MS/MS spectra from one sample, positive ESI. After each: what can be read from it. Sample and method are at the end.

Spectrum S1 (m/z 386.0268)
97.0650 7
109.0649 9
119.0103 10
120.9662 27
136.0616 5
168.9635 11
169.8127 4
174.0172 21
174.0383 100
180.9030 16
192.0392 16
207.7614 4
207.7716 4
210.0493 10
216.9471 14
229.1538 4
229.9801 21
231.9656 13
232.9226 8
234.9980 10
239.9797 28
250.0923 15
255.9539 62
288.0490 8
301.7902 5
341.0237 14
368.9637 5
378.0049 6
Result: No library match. Formula: undetermined. Fragments with one fitting formula: 136.0616 C5H6N5+, 109.0649 C7H9O+, 97.0650 C6H9O+. It comes off at 3.6 min.

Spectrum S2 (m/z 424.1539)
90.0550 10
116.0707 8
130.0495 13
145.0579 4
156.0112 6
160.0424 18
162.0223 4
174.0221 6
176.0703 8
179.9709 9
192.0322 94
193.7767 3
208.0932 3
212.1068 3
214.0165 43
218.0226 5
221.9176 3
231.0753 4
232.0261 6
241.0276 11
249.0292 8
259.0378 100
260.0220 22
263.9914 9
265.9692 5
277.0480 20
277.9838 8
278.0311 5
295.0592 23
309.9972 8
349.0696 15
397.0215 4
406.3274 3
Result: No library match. Tentative formulas, best first: C19H26N3O6S+, score 0.34. Fragments with one fitting formula: 130.0495 C5H8NO3+, 116.0707 C5H10NO2+, 90.0550 C3H8NO2+. It comes off at 2.8 min.

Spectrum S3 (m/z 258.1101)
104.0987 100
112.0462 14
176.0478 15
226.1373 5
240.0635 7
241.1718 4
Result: Composition C8H21NO6P+; not identified further. This scan alone may not settle the call. Some main peaks are unassigned, so the spectrum may be mixed. It comes off at 3.7 min.

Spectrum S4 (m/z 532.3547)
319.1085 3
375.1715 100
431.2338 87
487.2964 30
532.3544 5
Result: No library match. Tentative formulas, best first: C31H51NO4P+, score 0.78. If right, neutral C31H50NO4P, [M+H]+. If C31H51NO4P+: fragments: 487.2964 C29H44O4P+, 431.2338 C25H36O4P+, 375.1715 C21H28O4P+. Mass differences fit C2H7N to 487.2964. It comes off at 2.8 min.

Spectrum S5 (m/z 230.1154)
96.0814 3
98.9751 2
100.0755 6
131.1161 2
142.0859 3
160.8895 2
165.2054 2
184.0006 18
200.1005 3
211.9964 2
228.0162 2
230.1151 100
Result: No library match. Formula: undetermined. Fragments with one fitting formula: 100.0755 C5H10NO+, 96.0814 C6H10N+. It comes off at 3.7 min.

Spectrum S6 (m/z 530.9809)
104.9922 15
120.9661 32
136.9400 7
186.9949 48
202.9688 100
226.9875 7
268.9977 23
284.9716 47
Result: Likely inorganic or metal-containing ion. It comes off at 3.3 min.

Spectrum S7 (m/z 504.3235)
108.0444 49
110.8761 4
114.0910 24
116.0710 8
120.0504 3
132.0122 5
133.0858 5
136.0599 4
136.0758 4
217.0968 4
228.1609 6
229.1426 4
258.1158 9
274.2101 3
293.0109 4
314.1272 5
319.1093 6 C17H20O4P+ (loss of C12H27N)
350.1623 11
373.0818 5
375.1713 100 C21H28O4P+ (loss of C8H19N)
407.7914 4
431.2337 63 C25H36O4P+ (loss of C4H11N)
438.4829 4
441.8613 3
447.1223 5
448.1328 15
458.6795 7
468.6635 5
486.2565 4
487.2954 17 C29H44O4P+ (loss of NH3)
Result: Ion formula probably C29H47NO4P+. It comes off at 2.9 min.

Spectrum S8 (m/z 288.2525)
106.0863 100 C4H12NO2+ (loss of C12H22O)
178.0707 2
227.2003 48 C14H27O2+ (loss of C2H7NO)
270.2425 6 C16H32NO2+ (loss of H2O)
288.2532 10 precursor
Result: [M+H]+ of C16H33NO3; probably Lauryl diethanolamide, CCCCCCCCCCCC(=O)N(CCO)CCO or a near isomer. Class: Fatty Acyls. It comes off at 3.0 min.
Ranked candidates for C16H33NO3 [M+H]+: Lauryl diethanolamide, CCCCCCCCCCCC(=O)N(CCO)CCO (0.43); not listed (0.57)

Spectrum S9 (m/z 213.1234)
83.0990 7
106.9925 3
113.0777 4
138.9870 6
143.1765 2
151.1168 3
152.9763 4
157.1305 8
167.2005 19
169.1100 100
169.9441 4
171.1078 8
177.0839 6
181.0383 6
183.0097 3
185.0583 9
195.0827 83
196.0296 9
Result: Ion formula probably C10H17N2O3+. Some main peaks are unassigned, so the spectrum may be mixed. It comes off at 2.8 min.

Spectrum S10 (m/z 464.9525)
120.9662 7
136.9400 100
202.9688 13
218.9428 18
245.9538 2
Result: Likely inorganic or metal-containing ion. It comes off at 3.3 min.

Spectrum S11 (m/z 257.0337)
97.0051 4 CH6O3P+ (loss of C6H9O3P)
102.0914 3
111.0207 25 C2H8O3P+ (loss of C5H7O3P)
117.0102 9
129.0100 3
133.0413 2
147.0205 19 C5H8O3P+ (loss of C2H7O3P)
149.0361 7 C5H10O3P+ (loss of C2H5O3P)
156.9813 2
159.0803 3
161.0361 81 C6H10O3P+ (loss of CH5O3P)
163.0516 4 C6H12O3P+ (loss of CH3O3P)
172.9762 3
179.0467 30
216.8362 4
257.0338 100 precursor
Result: Ion C7H15O6P2+, likely [M+H]+ of C7H14O6P2; structure open. It comes off at 4.1 min.
Ranked candidates for C7H14O6P2 [M+H]+: COP1OCC2(CO1)COP(OC)OC2 (0.10); CP1(=O)OCC2(CO1)COP(C)(=O)OC2 (0.10); COC1OP(OC)OCC12COPOC2 (0.05); not listed (0.75)

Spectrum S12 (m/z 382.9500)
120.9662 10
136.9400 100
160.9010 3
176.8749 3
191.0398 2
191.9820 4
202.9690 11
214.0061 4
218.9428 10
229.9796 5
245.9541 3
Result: Likely inorganic or metal-containing ion. It comes off at 3.3 min.

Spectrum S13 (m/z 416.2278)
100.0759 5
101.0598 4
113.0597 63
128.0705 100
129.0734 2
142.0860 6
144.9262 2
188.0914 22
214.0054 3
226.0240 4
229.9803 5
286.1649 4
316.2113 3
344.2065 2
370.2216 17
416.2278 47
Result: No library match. Tentative formulas, best first: C20H34NO8+, score 0.90. If C20H34NO8+: assigned ions: 370.2216 C19H32NO6+, 188.0914 C8H14NO4+, 142.0860 C7H12NO2+, 128.0705 C6H10NO2+, 113.0597 C6H9O2+, 101.0598 C5H9O2+, 100.0759 C5H10NO+. Mass differences fit CH2O2 to 370.2216. It comes off at 4.1 min.

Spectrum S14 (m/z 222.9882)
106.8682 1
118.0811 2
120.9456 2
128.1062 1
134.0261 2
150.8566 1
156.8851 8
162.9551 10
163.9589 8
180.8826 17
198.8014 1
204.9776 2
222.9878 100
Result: Likely inorganic or metal-containing ion. It comes off at 3.4 min.

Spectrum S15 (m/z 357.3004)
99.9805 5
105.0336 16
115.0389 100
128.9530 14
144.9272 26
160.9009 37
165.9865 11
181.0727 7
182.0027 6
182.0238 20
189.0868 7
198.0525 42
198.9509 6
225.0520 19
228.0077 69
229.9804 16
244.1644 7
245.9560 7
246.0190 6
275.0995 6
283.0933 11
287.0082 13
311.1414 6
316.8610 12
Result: Ion formula probably C21H41O4+. This scan alone may not settle the call. It comes off at 3.9 min.

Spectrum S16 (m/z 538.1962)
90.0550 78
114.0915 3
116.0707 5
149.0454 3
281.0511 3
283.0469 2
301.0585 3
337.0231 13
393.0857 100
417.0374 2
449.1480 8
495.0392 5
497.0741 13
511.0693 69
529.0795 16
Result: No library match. Formula: undetermined. Fragments with one fitting formula: 116.0707 C5H10NO2+, 90.0550 C3H8NO2+. It comes off at 2.9 min.

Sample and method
Organism or sample type: Homo sapiens
Instrument: LTQ Orbitrap Velos
Treatment: mock infection
Time: 36 h
Strain: Calu-3
Extract: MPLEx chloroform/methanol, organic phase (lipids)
Material: cultured lung cells, lipid extract
Method: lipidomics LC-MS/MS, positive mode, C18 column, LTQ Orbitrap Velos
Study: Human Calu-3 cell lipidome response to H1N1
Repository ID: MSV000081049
